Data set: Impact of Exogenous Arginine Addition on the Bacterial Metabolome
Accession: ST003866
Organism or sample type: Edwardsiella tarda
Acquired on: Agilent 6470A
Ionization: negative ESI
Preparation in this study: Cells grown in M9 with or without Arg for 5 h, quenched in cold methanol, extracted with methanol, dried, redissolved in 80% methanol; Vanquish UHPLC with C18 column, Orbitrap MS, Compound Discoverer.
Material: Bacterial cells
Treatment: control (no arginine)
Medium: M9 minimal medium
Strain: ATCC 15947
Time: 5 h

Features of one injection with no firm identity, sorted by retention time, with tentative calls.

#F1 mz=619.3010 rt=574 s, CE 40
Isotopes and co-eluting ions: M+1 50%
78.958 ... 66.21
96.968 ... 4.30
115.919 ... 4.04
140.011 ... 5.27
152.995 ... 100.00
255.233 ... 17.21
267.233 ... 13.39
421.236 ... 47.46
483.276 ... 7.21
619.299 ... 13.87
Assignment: Candidate ion formulas, none certain: C33H48O9P-, score 0.28.

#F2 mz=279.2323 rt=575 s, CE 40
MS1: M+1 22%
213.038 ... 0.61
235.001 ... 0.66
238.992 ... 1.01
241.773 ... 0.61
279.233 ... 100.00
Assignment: Tentative composition C18H31O2-. A better scan would help confirm this.

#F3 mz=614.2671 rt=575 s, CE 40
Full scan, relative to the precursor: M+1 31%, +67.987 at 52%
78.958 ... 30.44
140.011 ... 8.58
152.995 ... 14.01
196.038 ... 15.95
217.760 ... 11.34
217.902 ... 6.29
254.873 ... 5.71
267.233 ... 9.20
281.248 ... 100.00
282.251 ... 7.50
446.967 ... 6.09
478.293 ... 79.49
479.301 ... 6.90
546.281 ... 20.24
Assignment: Tentative composition C27H46NNaO11P-. This ion alone may not settle the call.
Peaks: 78.958 = O3P-; 267.233 = C17H31O2-; 281.248 = C18H33O2-; 478.293 = C23H45NO7P-

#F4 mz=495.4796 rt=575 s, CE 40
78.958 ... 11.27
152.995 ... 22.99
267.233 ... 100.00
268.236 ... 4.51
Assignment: Candidate ion formulas, none certain: C32H63O3-, score 0.64. Top candidate: [M-H]- of C32H64O3. The spectrum may be mixed.

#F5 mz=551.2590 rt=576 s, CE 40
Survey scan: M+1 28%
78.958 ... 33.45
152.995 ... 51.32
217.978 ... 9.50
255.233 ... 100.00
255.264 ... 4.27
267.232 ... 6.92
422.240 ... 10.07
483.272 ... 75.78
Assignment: Tentative composition C23H45NaO11P-. This ion alone may not settle the call.
Peaks: 78.958 = O3P-; 255.233 = C16H31O2-; 267.232 = C17H31O2-

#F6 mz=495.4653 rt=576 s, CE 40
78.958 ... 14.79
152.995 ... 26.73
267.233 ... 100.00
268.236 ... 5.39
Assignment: Candidate ion formulas, none certain: C29H59N4O2-, score 0.09.

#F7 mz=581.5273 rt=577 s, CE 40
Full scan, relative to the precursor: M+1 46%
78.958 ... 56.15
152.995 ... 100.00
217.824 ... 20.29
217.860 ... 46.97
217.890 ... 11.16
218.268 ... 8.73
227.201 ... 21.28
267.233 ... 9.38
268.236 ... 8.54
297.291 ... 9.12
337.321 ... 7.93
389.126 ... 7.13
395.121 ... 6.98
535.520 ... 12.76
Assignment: Tentative composition C35H69N2O4-. A better scan would help confirm this. Some main peaks are unassigned, so the spectrum may be mixed.

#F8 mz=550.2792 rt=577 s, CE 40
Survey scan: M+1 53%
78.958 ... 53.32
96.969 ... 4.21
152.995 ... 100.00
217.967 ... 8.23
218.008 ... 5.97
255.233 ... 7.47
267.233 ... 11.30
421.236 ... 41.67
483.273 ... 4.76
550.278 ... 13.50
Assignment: Tentatively CCCCCCCC=CCCCCCCCC(=O)OCC(O)COP(=O)(O)OCC(NC(C)=O)C(=O)O or a related isomer (C25H46NO10P, [M-H]-). Class: Glycerophospholipids.
Structure candidates for C25H46NO10P [M-H]-, most likely first: 0.39 CCCCCCCC=CCCCCCCCC(=O)OCC(O)COP(=O)(O)OCC(NC(C)=O)C(=O)O; 0.61 none of these
Peaks: 78.958 = O3P-; 96.969 = H2O4P-; 152.995 = C3H6O5P-; 255.233 = C16H31O2-; 267.233 = C17H31O2-; 421.236 = C20H38O7P-; 483.273 = C22H44O9P- (loss of C3HNO); 550.278 = precursor

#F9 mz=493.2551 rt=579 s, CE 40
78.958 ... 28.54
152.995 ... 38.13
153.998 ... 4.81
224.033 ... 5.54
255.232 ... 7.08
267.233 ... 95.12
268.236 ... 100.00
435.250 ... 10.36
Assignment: Tentative composition C23H42O9P-. Class: Glycerophospholipids.
Peaks: 78.958 = O3P-; 152.995 = C3H6O5P-; 255.232 = C16H31O2-; 267.233 = C17H31O2-; 435.250 = C21H40O7P- (loss of C2H2O2)

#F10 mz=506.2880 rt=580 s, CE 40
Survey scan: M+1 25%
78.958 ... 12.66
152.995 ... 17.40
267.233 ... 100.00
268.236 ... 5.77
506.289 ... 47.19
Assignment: C24H45NO8P-; most likely C24H46NO8P as [M-H]-. No structure assigned. Class: Glycerophospholipids.
Structure candidates for C24H46NO8P [M-H]-, most likely first: 0.30 CCCCCCCC=CCCCCCCCC(=O)OCC(O)COP(=O)(O)OCCNC(C)=O; 0.03 CCCCCCCC=CCCCCCCCC(=O)NCCOP(=O)(O)OCC(O)COC(C)=O; 0.67 none of these
Peaks: 78.958 = O3P-; 152.995 = C3H6O5P-; 267.233 = C17H31O2-; 506.289 = precursor

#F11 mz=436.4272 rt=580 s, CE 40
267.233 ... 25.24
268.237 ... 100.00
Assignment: Candidate ion formulas, none certain: C27H54N3O-, score 0.19. The spectrum may be mixed.

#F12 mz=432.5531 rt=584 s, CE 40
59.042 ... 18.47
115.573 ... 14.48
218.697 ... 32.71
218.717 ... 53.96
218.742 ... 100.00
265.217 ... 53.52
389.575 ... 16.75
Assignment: Likely inorganic or metal-containing ion. A better scan would help confirm this.

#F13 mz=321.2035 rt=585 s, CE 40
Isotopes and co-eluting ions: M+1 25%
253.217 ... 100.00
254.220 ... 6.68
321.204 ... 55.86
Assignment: Tentative composition C19H29O4-.

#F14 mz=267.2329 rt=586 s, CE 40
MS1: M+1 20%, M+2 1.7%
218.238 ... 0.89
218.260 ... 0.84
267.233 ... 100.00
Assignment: The ion is C17H31O2-. May be an in-source fragment.

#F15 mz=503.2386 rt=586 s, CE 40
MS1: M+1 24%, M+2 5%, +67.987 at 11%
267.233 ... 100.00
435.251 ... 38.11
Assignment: Likely the lipid LPA 18:1 (C21H41O7P, [M-H+HCOONa]-). This ion alone may not settle the call.
Peaks: 267.233 = C17H31O2-; 435.251 = C21H40O7P- (loss of CHNaO2)
